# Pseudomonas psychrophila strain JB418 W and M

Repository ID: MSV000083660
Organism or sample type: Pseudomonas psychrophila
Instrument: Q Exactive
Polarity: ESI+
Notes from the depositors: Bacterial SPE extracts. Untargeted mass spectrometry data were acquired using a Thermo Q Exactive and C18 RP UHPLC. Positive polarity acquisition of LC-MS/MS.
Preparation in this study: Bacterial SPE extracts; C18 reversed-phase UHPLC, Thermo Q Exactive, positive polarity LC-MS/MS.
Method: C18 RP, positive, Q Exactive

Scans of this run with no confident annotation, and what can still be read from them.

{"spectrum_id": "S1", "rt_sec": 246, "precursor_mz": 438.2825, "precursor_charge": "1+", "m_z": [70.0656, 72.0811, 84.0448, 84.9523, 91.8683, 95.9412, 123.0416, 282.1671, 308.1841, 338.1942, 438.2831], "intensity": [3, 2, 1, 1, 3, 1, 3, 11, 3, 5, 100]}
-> Fragments with one fitting formula: 84.0448 C4H6NO+, 72.0811 C4H10N+, 70.0656 C4H8N+.

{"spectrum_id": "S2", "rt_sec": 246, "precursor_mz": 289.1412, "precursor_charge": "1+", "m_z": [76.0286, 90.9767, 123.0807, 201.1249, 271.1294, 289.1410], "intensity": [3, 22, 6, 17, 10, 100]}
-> Ion C15H22NaO4+, likely [M+Na]+ of C15H22O4; structure open.

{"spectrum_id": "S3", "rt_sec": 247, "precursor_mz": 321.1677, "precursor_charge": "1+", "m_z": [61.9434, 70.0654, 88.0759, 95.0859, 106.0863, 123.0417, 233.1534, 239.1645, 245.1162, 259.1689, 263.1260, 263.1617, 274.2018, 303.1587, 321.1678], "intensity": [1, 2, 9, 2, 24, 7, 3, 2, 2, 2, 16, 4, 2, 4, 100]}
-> Ion formula C16H26NaO5+; adduct and structure open. This scan alone may not settle the call.

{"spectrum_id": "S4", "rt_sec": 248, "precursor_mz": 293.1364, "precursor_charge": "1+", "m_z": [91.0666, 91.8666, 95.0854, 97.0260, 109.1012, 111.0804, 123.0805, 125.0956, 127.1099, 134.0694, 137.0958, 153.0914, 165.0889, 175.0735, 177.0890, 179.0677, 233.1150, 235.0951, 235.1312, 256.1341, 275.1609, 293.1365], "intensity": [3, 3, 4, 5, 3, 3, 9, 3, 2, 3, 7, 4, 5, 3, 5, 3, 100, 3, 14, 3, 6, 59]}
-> Best ion formula, uncertain: C14H22NaO5+. Confidence 0.79.
Peaks:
- 97.0260: C3H6NaO2+ (loss of C11H16O3)
- 123.0805: C8H11O+ (loss of C6H11NaO4)
- 137.0958: C9H13O+ (loss of C5H9NaO4)
- 153.0914: C9H13O2+ (loss of C5H9NaO3)
- 165.0889: C8H14NaO2+ (loss of C6H8O3)
- 177.0890: C9H14NaO2+ (loss of C5H8O3)
- 233.1150: C12H18NaO3+ (loss of C2H4O2)
- 235.1312: C12H20NaO3+ (loss of C2H2O2)
- 293.1365: precursor

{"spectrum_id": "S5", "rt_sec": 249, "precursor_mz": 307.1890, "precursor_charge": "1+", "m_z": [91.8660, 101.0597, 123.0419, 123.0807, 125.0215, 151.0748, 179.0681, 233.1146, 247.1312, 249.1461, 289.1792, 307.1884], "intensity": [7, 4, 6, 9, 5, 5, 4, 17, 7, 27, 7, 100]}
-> Best ion formula, uncertain: C16H28NaO4+. This ion alone may not settle the call. Confidence 0.69.
Peaks:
- 101.0597: C5H9O2+
- 123.0419: C5H8NaO2+ (loss of C11H20O2)
- 123.0807: C8H11O+ (loss of C8H17NaO3)
- 125.0215: C4H6NaO3+ (loss of C12H22O)
- 151.0748: C9H11O2+ (loss of C7H17NaO2)
- 179.0681: C8H12NaO3+ (loss of C8H16O)
- 233.1146: C12H18NaO3+ (loss of C4H10O)
- 247.1312: C13H20NaO3+ (loss of C3H8O)
- 249.1461: C13H22NaO3+ (loss of C3H6O)
- 307.1884: precursor

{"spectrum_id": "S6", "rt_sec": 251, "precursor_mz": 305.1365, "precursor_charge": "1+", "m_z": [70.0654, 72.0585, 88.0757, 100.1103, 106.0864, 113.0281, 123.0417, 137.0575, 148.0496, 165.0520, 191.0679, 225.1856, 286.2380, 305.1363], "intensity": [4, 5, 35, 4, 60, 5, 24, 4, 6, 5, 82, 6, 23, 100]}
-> Ion formula C15H22NaO5+; adduct and structure open. This ion alone may not settle the call.

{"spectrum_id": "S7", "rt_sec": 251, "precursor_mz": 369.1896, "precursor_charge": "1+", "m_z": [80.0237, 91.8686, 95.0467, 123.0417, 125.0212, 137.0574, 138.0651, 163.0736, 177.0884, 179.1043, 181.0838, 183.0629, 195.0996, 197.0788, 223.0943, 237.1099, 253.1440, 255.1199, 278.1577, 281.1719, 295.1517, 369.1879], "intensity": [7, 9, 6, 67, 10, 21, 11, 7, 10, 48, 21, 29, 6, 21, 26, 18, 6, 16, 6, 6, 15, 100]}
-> Ion C17H30NaO7+, likely [M+Na]+ of C17H30O7; structure open. Confidence 0.80.
Peaks:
- 95.0467: C4H8NaO+
- 123.0417: C5H8NaO2+
- 125.0212: C4H6NaO3+
- 137.0574: C6H10NaO2+
- 163.0736: C8H12NaO2+
- 177.0884: C9H14NaO2+ (loss of C8H16O5)
- 179.1043: C9H16NaO2+ (loss of C8H14O5)
- 181.0838: C8H14NaO3+ (loss of C9H16O4)
- 183.0629: C7H12NaO4+ (loss of C10H18O3)
- 195.0996: C9H16NaO3+ (loss of C8H14O4)
- 197.0788: C8H14NaO4+ (loss of C9H16O3)
- 223.0943: C10H16NaO4+ (loss of C7H14O3)
- 237.1099: C11H18NaO4+ (loss of C6H12O3)
- 253.1440: C14H21O4+ (loss of C3H9NaO3)
- 255.1199: C11H20NaO5+ (loss of C6H10O2)
- 281.1719: C14H26NaO4+ (loss of C3H4O3)
- 295.1517: C14H24NaO5+ (loss of C3H6O2)
- 369.1879: precursor

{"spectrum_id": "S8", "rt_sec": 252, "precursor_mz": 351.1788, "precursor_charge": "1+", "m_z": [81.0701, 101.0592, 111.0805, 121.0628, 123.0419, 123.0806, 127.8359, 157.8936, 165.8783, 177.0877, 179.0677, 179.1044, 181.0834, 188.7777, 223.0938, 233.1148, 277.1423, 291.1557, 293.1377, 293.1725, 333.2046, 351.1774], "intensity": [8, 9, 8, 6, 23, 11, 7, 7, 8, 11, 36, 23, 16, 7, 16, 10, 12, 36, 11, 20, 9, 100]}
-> Fragments with one fitting formula: 123.0806 C8H11O+, 111.0805 C7H11O+, 81.0701 C6H9+.

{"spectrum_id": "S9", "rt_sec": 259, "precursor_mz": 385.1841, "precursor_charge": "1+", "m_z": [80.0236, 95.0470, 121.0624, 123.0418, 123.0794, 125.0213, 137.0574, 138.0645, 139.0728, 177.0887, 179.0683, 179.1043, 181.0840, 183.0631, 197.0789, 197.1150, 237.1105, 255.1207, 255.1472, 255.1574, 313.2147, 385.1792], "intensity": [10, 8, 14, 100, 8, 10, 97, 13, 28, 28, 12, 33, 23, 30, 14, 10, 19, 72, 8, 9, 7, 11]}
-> Best ion formula, uncertain: C17H30NaO8+. Confidence 0.60.
Peaks:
- 95.0470: C4H8NaO+
- 121.0624: C6H10NaO+
- 123.0418: C5H8NaO2+
- 125.0213: C4H6NaO3+
- 137.0574: C6H10NaO2+
- 139.0728: C6H12NaO2+
- 177.0887: C9H14NaO2+
- 179.0683: C8H12NaO3+
- 179.1043: C9H16NaO2+
- 181.0840: C8H14NaO3+
- 183.0631: C7H12NaO4+
- 197.0789: C8H14NaO4+ (loss of C9H16O4)
- 197.1150: C9H18NaO3+ (loss of C8H12O5)
- 237.1105: C11H18NaO4+ (loss of C6H12O4)
- 255.1207: C11H20NaO5+ (loss of C6H10O3)
- 255.1574: C12H24NaO4+ (loss of C5H6O4)
- 385.1792: precursor

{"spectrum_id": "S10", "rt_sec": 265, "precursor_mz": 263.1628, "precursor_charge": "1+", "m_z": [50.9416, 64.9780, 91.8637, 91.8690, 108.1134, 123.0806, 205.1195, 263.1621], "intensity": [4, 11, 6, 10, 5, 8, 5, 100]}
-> Best ion formula, uncertain: C14H24NaO3+. This ion alone may not settle the call.

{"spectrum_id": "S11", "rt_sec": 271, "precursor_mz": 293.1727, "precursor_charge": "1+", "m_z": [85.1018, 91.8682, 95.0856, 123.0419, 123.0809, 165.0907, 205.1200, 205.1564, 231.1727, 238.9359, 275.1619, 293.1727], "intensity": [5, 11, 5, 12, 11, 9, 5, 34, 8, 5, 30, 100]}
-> Best ion formula, uncertain: C15H26NaO4+. Confidence 0.90.
Peaks:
- 85.1018: C6H13+
- 95.0856: C7H11+ (loss of C8H15NaO4)
- 123.0419: C5H8NaO2+ (loss of C10H18O2)
- 123.0809: C8H11O+ (loss of C7H15NaO3)
- 165.0907: C10H13O2+ (loss of C5H13NaO2)
- 205.1200: C11H18NaO2+ (loss of C4H8O2)
- 205.1564: C12H22NaO+ (loss of C3H4O3)
- 231.1727: C14H24NaO+ (loss of CH2O3)
- 275.1619: C15H24NaO3+ (loss of H2O)
- 293.1727: precursor

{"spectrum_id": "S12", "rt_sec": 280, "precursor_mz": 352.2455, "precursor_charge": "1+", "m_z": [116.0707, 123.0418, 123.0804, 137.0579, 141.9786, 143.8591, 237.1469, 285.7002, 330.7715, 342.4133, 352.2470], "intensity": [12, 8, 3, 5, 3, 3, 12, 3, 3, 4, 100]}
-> Fragments with one fitting formula: 123.0804 C8H11O+, 116.0707 C5H10NO2+.

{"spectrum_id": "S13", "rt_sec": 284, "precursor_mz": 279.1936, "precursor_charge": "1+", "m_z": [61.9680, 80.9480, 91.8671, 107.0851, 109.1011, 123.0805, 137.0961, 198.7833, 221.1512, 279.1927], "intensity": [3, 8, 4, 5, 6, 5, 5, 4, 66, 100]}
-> Fragments with one fitting formula: 137.0961 C9H13O+, 123.0805 C8H11O+, 109.1011 C8H13+.

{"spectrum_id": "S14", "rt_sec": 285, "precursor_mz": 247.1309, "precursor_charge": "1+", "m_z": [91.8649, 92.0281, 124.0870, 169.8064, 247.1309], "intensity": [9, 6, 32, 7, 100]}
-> Best ion formula, uncertain: C13H20NaO3+. This ion alone may not settle the call.

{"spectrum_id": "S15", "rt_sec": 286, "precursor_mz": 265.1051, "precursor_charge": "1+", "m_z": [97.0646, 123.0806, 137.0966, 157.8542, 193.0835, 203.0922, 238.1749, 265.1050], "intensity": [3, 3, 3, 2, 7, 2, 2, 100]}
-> Best ion formula, uncertain: C12H18NaO5+. Confidence 0.71.
Candidates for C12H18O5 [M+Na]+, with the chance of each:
- 0.09 diethyl 2-oxocyclohexane-1,1-dicarboxylate, CCOC(=O)C1(C(=O)OCC)CCCCC1=O
- 0.03 1-(2-prop-2-enoyloxypropoxy)propan-2-yl prop-2-enoate, C=CC(=O)OC(C)COCC(C)OC(=O)C=C
- 0.88 none of these
Peaks:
- 97.0646: C6H9O+ (loss of C6H9NaO4)
- 123.0806: C8H11O+ (loss of C4H7NaO4)
- 137.0966: C9H13O+ (loss of C3H5NaO4)
- 193.0835: C9H14NaO3+ (loss of C3H4O2)
- 203.0922: C9H15O5+ (loss of C3H3Na)
- 265.1050: precursor
